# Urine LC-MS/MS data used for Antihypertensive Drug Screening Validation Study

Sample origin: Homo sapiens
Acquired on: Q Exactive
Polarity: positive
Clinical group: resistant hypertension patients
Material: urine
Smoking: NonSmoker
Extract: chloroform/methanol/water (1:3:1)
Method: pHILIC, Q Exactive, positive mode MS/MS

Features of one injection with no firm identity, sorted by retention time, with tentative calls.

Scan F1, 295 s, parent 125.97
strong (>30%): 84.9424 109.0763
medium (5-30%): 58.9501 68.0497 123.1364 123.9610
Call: Formula: undetermined. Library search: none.

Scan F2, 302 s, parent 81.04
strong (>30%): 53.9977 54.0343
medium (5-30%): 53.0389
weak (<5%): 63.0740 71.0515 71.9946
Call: Formula: undetermined. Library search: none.

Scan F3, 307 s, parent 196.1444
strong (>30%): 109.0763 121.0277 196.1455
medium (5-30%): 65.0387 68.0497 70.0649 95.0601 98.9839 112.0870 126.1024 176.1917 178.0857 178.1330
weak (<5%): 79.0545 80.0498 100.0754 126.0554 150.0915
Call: By mass alone: 126.1024 C6H12N3+, 112.0870 C5H10N3+, 109.0763 C6H9N2+, 95.0601 C5H7N2+, 70.0649 C4H8N+, 68.0497 C4H6N+, 65.0387 C5H5+. Formula: undetermined. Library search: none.

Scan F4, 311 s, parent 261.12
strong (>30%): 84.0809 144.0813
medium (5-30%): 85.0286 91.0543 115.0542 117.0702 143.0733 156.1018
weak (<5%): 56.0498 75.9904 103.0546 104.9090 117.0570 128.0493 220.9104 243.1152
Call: By mass alone: 156.1018 C8H14NO2+, 117.0702 C9H9+, 91.0543 C7H7+, 85.0286 C4H5O2+, 84.0809 C5H10N+. Formula: undetermined. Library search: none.

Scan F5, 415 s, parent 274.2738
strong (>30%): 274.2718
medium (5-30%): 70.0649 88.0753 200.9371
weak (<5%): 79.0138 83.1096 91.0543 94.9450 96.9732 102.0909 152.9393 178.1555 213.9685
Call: By mass alone: 88.0753 C4H10NO+, 70.0649 C4H8N+. Formula: undetermined. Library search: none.

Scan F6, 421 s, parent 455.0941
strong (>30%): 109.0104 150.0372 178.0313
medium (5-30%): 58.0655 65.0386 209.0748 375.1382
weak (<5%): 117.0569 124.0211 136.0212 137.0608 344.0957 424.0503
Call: By mass alone: 65.0386 C5H5+, 58.0655 C3H8N+. Formula: undetermined. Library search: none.

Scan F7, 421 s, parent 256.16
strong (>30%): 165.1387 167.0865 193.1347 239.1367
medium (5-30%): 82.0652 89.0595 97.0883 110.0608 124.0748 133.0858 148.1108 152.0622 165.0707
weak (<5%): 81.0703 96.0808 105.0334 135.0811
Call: By mass alone: 165.1387 C10H17N2+. Formula: undetermined. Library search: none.

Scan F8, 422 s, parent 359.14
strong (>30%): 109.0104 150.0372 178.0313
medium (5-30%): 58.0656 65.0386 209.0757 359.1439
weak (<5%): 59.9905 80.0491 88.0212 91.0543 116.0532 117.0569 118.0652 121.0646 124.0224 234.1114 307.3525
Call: By mass alone: 65.0386 C5H5+, 58.0656 C3H8N+. Formula: undetermined. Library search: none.

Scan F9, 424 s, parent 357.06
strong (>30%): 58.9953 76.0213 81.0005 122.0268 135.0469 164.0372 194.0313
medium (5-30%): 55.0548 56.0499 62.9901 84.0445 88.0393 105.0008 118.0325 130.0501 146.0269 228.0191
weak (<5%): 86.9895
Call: By mass alone: 130.0501 C5H8NO3+, 88.0393 C3H6NO2+, 84.0445 C4H6NO+, 56.0499 C3H6N+, 55.0548 C4H7+. Formula: undetermined. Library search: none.

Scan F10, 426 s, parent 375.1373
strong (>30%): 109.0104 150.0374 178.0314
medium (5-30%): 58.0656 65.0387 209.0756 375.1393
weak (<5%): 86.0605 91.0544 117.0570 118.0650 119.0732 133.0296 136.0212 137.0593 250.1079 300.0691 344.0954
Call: By mass alone: 65.0387 C5H5+, 58.0656 C3H8N+. Formula: undetermined. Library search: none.

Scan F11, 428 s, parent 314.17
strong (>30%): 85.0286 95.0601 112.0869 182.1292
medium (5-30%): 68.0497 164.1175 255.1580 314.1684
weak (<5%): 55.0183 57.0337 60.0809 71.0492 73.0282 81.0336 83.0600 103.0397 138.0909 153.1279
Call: By mass alone: 112.0869 C5H10N3+, 95.0601 C5H7N2+, 85.0286 C4H5O2+, 68.0497 C4H6N+. Formula: undetermined. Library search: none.

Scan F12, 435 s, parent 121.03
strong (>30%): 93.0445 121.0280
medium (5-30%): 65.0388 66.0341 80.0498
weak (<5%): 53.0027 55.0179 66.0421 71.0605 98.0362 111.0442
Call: By mass alone: 65.0388 C5H5+. Formula: undetermined. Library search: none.

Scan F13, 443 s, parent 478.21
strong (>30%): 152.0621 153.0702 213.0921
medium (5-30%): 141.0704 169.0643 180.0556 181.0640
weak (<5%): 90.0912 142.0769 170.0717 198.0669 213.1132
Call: By mass alone: 153.0702 C12H9+, 141.0704 C11H9+. Formula: undetermined. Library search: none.

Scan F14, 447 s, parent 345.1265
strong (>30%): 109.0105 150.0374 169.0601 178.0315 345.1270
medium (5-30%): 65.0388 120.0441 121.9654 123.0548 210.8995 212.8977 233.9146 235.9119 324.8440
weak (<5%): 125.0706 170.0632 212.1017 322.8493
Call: By mass alone: 120.0441 C7H6NO+, 65.0388 C5H5+. Formula: undetermined. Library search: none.

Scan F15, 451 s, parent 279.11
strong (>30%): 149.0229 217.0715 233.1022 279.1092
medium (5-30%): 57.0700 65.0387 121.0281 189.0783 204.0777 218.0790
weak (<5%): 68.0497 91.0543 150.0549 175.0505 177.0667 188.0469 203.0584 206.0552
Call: By mass alone: 121.0281 C7H5O2+, 65.0387 C5H5+, 57.0700 C4H9+. Formula: undetermined. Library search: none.

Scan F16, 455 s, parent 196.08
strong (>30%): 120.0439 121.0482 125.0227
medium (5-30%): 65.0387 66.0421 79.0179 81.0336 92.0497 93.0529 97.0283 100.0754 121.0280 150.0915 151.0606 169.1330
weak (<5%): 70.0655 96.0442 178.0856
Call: Tentative composition C9H11N2O3+. What was isolated is the M+1 isotope of that ion. Confidence 0.89.

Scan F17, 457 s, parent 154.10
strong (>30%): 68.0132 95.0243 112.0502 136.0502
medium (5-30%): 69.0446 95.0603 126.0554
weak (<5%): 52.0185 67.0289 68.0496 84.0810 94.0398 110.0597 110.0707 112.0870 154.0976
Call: Formula: undetermined. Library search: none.

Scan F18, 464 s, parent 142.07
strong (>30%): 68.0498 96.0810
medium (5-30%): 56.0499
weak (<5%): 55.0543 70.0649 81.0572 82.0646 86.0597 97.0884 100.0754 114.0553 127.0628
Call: By mass alone: 96.0810 C6H10N+, 68.0498 C4H6N+, 56.0499 C3H6N+. Formula: undetermined. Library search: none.

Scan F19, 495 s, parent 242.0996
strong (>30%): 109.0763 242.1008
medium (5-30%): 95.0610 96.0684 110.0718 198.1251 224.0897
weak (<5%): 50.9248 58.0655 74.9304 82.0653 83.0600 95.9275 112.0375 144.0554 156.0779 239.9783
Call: By mass alone: 144.0554 C8H6N3+, 109.0763 C6H9N2+, 83.0600 C4H7N2+, 82.0653 C5H8N+, 58.0655 C3H8N+. Formula: undetermined. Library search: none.

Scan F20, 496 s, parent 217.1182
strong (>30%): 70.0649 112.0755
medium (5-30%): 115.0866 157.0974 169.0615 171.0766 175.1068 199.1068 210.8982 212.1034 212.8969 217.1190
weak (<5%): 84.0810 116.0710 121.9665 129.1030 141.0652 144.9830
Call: By mass alone: 171.0766 C7H11N2O3+, 157.0974 C7H13N2O2+, 115.0866 C5H11N2O+, 112.0755 C6H10NO+, 70.0649 C4H8N+. Formula: undetermined. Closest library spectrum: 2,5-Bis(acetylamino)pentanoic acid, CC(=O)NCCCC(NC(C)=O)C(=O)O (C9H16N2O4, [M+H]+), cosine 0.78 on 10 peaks; too weak to name it.

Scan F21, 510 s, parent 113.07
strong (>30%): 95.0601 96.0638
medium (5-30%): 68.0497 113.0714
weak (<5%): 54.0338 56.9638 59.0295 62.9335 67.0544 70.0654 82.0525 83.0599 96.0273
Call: By mass alone: 95.0601 C5H7N2+, 68.0497 C4H6N+. Formula: undetermined. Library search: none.

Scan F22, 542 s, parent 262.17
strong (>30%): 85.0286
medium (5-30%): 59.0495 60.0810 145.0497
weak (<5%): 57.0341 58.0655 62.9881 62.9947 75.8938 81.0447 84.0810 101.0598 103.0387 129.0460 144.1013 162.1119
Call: By mass alone: 60.0810 C3H10N+, 59.0495 C3H7O+. Formula: undetermined. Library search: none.

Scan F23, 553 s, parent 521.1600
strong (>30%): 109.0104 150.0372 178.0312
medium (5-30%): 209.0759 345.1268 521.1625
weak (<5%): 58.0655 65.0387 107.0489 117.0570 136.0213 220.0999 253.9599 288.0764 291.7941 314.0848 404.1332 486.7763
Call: Formula: undetermined. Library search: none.

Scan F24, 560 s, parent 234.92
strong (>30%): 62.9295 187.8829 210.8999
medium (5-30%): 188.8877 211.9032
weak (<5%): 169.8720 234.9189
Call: Likely inorganic or metal-containing ion. Confidence 0.80.

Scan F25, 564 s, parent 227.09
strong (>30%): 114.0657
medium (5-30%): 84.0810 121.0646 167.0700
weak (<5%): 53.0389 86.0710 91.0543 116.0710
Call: By mass alone: 121.0646 C8H9O+, 84.0810 C5H10N+. Formula: undetermined. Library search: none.
